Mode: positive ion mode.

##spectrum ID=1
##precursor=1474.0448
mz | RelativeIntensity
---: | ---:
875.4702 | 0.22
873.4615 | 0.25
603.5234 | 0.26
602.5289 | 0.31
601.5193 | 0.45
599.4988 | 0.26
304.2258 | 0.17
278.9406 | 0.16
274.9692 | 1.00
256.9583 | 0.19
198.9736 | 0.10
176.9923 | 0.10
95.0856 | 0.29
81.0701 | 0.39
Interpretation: Low-mass fragments fit 95.0856 C7H11+, 81.0701 C6H9+. Retention 9.5 min. CE 30.

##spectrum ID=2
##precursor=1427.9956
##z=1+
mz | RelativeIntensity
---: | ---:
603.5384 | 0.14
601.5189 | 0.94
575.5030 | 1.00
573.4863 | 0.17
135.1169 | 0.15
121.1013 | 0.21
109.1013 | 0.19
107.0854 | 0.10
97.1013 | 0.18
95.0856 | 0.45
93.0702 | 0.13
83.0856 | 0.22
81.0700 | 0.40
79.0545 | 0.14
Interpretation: The ion is C79H145O17P2+. Some main peaks are unassigned, so the spectrum may be mixed. Retention 9.5 min. CE 30.

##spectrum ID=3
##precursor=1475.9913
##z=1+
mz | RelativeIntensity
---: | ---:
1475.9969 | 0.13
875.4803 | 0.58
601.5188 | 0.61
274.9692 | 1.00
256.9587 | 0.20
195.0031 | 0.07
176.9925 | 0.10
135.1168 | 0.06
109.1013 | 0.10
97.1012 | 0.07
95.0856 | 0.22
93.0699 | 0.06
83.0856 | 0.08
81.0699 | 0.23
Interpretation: Tentative composition C81H146NaO17P2+. Likely class: Glycerophospholipids. (p = 0.71). Retention 9.5 min. CE 30.
Peak formulas, by exact mass: m/z 1475.9969 C81H146NaO17P2+ (precursor); m/z 274.9692 C3H10NaO9P2+; m/z 256.9587 C3H8NaO8P2+; m/z 195.0031 C3H9NaO6P+; m/z 176.9925 C3H7NaO5P+; m/z 135.1168 C10H15+; m/z 109.1013 C8H13+; m/z 97.1012 C7H13+; m/z 95.0856 C7H11+; m/z 93.0699 C7H9+; m/z 83.0856 C6H11+; m/z 81.0699 C6H9+

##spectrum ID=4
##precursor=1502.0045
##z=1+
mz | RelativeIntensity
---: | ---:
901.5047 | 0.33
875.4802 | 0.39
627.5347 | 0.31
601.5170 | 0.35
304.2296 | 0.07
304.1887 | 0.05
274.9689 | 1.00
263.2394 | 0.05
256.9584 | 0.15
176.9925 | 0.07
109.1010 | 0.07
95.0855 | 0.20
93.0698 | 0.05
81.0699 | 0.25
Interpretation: A weak lead: CL 74:7, C83H148O17P2, [M+Na]+. Another ion of the same compound would help confirm this. (p = 0.68). Retention 9.5 min. CE 30.
Peak formulas, by exact mass: m/z 274.9689 C3H10NaO9P2+; m/z 256.9584 C3H8NaO8P2+; m/z 176.9925 C3H7NaO5P+; m/z 109.1010 C8H13+; m/z 95.0855 C7H11+; m/z 93.0698 C7H9+; m/z 81.0699 C6H9+

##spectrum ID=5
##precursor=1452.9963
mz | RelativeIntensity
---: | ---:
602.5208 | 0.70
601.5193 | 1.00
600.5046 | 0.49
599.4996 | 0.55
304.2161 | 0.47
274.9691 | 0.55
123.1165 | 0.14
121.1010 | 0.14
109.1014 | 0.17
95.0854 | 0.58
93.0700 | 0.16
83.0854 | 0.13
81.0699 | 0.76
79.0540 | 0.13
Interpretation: Tentative composition C81H145O17P2+. The selected precursor is its M+1 isotope peak. Retention 9.5 min. CE 30.

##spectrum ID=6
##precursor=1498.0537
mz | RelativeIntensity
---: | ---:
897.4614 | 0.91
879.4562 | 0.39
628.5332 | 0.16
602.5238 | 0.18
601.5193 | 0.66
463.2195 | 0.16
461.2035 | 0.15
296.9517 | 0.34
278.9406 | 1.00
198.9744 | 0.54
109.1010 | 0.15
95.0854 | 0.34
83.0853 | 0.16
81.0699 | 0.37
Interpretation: Tentative composition C83H152NO17P2+. The selected precursor is its M+1 isotope peak. (p = 0.73) The spectrum may be mixed. Retention 9.5 min. CE 30.

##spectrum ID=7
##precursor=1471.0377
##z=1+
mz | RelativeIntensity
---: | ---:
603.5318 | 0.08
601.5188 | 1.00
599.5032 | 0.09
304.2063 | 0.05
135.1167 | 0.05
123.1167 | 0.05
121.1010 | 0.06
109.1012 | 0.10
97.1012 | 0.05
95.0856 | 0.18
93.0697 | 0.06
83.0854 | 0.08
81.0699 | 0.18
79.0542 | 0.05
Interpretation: The ion is C81H150NO17P2+. Some main peaks are unassigned, so the spectrum may be mixed. Retention 9.6 min. CE 30.

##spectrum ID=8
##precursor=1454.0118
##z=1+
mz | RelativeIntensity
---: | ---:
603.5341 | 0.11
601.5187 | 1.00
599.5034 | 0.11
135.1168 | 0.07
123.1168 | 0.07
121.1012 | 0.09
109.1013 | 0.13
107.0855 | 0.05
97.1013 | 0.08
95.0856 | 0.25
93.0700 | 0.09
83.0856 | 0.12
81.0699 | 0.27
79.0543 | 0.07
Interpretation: The ion is C81H147O17P2+. Some main peaks are unassigned, so the spectrum may be mixed. Retention 9.6 min. CE 30.

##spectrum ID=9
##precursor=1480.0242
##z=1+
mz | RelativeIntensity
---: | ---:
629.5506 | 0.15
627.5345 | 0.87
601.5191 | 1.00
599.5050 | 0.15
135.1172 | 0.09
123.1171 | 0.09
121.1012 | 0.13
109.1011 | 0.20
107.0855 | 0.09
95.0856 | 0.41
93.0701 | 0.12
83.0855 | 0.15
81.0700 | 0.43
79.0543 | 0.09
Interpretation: Tentative composition C83H149O17P2+. Some main peaks are unassigned, so the spectrum may be mixed. Retention 9.6 min. CE 30.

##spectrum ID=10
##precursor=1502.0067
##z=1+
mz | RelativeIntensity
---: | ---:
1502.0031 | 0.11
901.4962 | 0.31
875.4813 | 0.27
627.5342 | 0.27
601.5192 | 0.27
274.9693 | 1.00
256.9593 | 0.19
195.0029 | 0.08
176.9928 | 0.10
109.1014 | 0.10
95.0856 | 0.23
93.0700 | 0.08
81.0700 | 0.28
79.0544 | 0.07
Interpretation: A weak lead: CL 74:7, C83H148O17P2, [M+Na]+. Another ion of the same compound would help confirm this. (p = 0.69). Retention 9.6 min. CE 30.
Peak formulas, by exact mass: m/z 1502.0031 C83H148NaO17P2+ (precursor); m/z 274.9693 C3H10NaO9P2+; m/z 256.9593 C3H8NaO8P2+; m/z 195.0029 C3H9NaO6P+; m/z 176.9928 C3H7NaO5P+; m/z 109.1014 C8H13+; m/z 95.0856 C7H11+; m/z 93.0700 C7H9+; m/z 81.0700 C6H9+; m/z 79.0544 C6H7+

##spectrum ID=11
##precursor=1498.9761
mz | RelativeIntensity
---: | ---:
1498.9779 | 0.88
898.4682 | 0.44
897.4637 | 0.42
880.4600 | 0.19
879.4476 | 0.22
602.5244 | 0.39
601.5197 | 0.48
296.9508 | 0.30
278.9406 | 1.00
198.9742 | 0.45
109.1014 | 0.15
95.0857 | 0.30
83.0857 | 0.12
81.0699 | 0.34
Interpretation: Low-mass fragments fit 109.1014 C8H13+, 95.0857 C7H11+, 83.0857 C6H11+, 81.0699 C6H9+. Retention 9.6 min. CE 30.

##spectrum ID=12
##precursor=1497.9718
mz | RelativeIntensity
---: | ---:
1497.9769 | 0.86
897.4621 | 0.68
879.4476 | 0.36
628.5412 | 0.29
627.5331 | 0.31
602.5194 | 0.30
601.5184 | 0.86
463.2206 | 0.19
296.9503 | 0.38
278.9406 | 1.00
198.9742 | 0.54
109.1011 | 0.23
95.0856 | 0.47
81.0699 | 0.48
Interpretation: Low-mass fragments fit 109.1011 C8H13+, 95.0856 C7H11+, 81.0699 C6H9+. The spectrum may be mixed. Retention 9.6 min. CE 30.

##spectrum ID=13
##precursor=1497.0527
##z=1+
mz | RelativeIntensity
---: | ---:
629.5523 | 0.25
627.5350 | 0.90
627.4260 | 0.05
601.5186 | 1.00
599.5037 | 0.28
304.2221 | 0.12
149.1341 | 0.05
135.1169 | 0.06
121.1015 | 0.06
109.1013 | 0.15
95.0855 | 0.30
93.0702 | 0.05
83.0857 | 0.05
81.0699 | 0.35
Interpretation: The ion is C83H152NO17P2+. Some main peaks are unassigned, so the spectrum may be mixed. Retention 9.6 min. CE 30.

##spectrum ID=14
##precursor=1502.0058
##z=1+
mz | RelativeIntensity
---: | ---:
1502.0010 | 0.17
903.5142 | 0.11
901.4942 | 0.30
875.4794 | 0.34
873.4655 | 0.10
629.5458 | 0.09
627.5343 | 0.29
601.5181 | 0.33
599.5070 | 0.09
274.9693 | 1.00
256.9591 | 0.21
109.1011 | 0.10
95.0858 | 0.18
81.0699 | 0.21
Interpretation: A weak lead: CL 74:7, C83H148O17P2, [M+Na]+. Another ion of the same compound would help confirm this. (p = 0.69). Retention 9.6 min. CE 30.
Peak formulas, by exact mass: m/z 1502.0010 C83H148NaO17P2+ (precursor); m/z 274.9693 C3H10NaO9P2+; m/z 256.9591 C3H8NaO8P2+; m/z 109.1011 C8H13+; m/z 95.0858 C7H11+; m/z 81.0699 C6H9+

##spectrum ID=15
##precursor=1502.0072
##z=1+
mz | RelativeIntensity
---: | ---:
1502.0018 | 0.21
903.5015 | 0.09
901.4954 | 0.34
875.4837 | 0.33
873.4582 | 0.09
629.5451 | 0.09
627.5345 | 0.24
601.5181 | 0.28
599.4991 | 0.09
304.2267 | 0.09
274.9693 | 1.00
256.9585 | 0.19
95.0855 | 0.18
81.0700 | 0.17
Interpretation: A weak lead: CL 74:7, C83H148O17P2, [M+Na]+. Another ion of the same compound would help confirm this. (p = 0.69). Retention 9.7 min. CE 30.
Peak formulas, by exact mass: m/z 1502.0018 C83H148NaO17P2+ (precursor); m/z 274.9693 C3H10NaO9P2+; m/z 256.9585 C3H8NaO8P2+; m/z 95.0855 C7H11+; m/z 81.0700 C6H9+

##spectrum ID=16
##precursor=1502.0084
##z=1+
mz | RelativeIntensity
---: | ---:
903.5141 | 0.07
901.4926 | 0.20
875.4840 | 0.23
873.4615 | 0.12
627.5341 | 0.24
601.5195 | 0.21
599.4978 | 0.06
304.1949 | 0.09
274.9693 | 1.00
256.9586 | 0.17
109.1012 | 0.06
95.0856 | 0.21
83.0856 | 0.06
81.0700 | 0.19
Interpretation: A weak lead: CL 74:7, C83H148O17P2, [M+Na]+. Another ion of the same compound would help confirm this. (p = 0.69). Retention 9.7 min. CE 30.
Peak formulas, by exact mass: m/z 274.9693 C3H10NaO9P2+; m/z 256.9586 C3H8NaO8P2+; m/z 109.1012 C8H13+; m/z 95.0856 C7H11+; m/z 83.0856 C6H11+; m/z 81.0700 C6H9+

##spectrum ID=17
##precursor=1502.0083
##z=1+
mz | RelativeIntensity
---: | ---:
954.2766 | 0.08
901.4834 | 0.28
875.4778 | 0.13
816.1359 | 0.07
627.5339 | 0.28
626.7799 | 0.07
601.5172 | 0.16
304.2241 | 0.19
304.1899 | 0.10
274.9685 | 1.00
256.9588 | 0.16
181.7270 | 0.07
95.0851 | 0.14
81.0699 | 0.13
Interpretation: A weak lead: CL 74:7, C83H148O17P2, [M+Na]+. Another ion of the same compound would help confirm this. (p = 0.69). Retention 9.7 min. CE 30.
Peak formulas, by exact mass: m/z 274.9685 C3H10NaO9P2+; m/z 256.9588 C3H8NaO8P2+; m/z 95.0851 C7H11+; m/z 81.0699 C6H9+

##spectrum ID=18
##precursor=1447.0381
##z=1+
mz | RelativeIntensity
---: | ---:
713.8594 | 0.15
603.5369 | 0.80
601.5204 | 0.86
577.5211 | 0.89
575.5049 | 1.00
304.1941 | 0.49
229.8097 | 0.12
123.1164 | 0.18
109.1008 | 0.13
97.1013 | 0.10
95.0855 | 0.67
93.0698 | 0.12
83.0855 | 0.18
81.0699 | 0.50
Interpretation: Tentative composition C79H150NO17P2+. Some main peaks are unassigned, so the spectrum may be mixed. Retention 9.8 min. CE 30.

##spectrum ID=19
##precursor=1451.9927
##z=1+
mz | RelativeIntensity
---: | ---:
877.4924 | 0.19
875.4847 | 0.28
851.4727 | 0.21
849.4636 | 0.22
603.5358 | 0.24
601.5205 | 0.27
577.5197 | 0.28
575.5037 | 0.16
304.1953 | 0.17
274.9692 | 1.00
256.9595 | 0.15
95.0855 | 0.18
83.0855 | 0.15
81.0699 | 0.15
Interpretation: Tentative composition C79H146NaO17P2+. Another ion of the same compound would help confirm this. Retention 9.8 min. CE 30.

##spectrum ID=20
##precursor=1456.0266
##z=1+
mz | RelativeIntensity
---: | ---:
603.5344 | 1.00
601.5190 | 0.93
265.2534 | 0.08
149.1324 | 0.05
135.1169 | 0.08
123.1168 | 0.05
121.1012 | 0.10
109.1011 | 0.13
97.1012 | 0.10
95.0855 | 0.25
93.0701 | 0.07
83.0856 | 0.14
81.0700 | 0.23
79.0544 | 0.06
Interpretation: The ion is C81H149O17P2+. Some main peaks are unassigned, so the spectrum may be mixed. Retention 9.9 min. CE 30.

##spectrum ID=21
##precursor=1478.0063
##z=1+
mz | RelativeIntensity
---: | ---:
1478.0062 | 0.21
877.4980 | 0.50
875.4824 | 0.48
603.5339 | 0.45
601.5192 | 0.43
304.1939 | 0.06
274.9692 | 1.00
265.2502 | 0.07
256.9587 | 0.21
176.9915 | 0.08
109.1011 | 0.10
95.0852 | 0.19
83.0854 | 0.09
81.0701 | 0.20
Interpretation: Tentative composition C81H148NaO17P2+. Some main peaks are unassigned, so the spectrum may be mixed. Retention 9.9 min. CE 30.

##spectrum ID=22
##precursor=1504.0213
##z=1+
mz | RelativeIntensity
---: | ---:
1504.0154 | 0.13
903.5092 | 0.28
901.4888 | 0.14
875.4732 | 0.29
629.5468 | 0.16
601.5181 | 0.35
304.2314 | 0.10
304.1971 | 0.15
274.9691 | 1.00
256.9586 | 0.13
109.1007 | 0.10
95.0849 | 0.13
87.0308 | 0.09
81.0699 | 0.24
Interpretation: A weak lead: CL 74:6, C83H150O17P2, [M+Na]+. Another ion of the same compound would help confirm this. (p = 0.69). Retention 9.9 min. CE 30.
Peak formulas, by exact mass: m/z 1504.0154 C83H150NaO17P2+ (precursor); m/z 274.9691 C3H10NaO9P2+; m/z 256.9586 C3H8NaO8P2+; m/z 109.1007 C8H13+; m/z 95.0849 C7H11+; m/z 81.0699 C6H9+

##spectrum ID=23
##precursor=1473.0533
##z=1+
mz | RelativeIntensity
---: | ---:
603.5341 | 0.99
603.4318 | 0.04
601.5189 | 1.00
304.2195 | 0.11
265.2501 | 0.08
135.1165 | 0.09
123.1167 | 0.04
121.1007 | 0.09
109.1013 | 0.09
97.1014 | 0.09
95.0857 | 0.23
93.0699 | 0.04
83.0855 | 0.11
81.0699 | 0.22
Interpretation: The ion is C81H152NO17P2+. Some main peaks are unassigned, so the spectrum may be mixed. Retention 9.9 min. CE 30.

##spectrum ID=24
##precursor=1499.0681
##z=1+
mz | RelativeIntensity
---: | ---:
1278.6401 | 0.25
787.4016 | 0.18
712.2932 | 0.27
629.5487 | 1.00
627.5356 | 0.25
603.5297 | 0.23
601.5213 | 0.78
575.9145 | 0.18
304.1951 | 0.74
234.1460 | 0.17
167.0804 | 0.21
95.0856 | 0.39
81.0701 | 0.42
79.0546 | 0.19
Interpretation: Tentative composition C83H154NO17P2+. Some main peaks are unassigned, so the spectrum may be mixed. Retention 9.9 min. CE 30.

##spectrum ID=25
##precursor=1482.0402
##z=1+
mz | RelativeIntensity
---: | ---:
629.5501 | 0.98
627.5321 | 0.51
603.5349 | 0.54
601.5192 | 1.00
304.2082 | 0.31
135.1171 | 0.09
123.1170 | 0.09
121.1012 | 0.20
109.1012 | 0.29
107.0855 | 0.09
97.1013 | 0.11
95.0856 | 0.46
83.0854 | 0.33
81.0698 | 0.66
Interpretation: Tentative composition C83H151O17P2+. Some main peaks are unassigned, so the spectrum may be mixed. Retention 9.9 min. CE 30.

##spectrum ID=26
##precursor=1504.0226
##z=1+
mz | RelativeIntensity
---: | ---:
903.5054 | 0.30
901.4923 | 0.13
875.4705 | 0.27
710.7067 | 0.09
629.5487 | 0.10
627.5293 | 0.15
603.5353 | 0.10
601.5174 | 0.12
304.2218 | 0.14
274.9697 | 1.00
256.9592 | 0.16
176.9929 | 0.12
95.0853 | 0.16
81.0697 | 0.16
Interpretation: A weak lead: CL 74:6, C83H150O17P2, [M+Na]+. Another ion of the same compound would help confirm this. (p = 0.69). Retention 9.9 min. CE 30.
Peak formulas, by exact mass: m/z 274.9697 C3H10NaO9P2+; m/z 256.9592 C3H8NaO8P2+; m/z 176.9929 C3H7NaO5P+; m/z 95.0853 C7H11+; m/z 81.0697 C6H9+

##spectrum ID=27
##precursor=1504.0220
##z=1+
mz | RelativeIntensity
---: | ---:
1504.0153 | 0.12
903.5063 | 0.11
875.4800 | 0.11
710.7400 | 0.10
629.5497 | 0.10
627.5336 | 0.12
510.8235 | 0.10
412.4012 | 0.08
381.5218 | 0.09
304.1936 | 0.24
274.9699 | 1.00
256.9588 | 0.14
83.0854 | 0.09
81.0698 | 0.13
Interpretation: A weak lead: CL 74:6, C83H150O17P2, [M+Na]+. Another ion of the same compound would help confirm this. (p = 0.69). Retention 10.0 min. CE 30.
Peak formulas, by exact mass: m/z 1504.0153 C83H150NaO17P2+ (precursor); m/z 274.9699 C3H10NaO9P2+; m/z 256.9588 C3H8NaO8P2+; m/z 83.0854 C6H11+; m/z 81.0698 C6H9+

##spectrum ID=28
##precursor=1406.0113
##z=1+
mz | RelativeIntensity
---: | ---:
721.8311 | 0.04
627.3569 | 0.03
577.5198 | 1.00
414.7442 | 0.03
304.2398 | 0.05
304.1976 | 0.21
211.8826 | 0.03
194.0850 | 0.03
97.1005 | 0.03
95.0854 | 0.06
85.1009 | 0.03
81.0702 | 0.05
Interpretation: Tentative composition C77H147O17P2+. A better scan would help confirm this. Some main peaks are unassigned, so the spectrum may be mixed. Retention 10.1 min. CE 30.

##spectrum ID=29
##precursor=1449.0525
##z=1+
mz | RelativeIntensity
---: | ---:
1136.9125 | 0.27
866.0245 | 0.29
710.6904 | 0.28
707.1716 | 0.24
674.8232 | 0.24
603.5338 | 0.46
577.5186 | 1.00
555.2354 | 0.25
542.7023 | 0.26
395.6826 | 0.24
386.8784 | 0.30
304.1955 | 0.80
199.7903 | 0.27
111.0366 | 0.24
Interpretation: Tentative composition C79H152NO17P2+. Some main peaks are unassigned, so the spectrum may be mixed. Retention 10.1 min. CE 30.

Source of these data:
Sample origin: Homo sapiens
Mass spectrometer: Thermo Q Exactive HF hybrid Orbitrap
Sample metadata: time: 12 days; material: iPSC-derived cardiomyocytes; method: reversed phase C18, positive mode; genotype: HADHA mutant; mass range: highmz; treatment: fatty acid supplementation
Data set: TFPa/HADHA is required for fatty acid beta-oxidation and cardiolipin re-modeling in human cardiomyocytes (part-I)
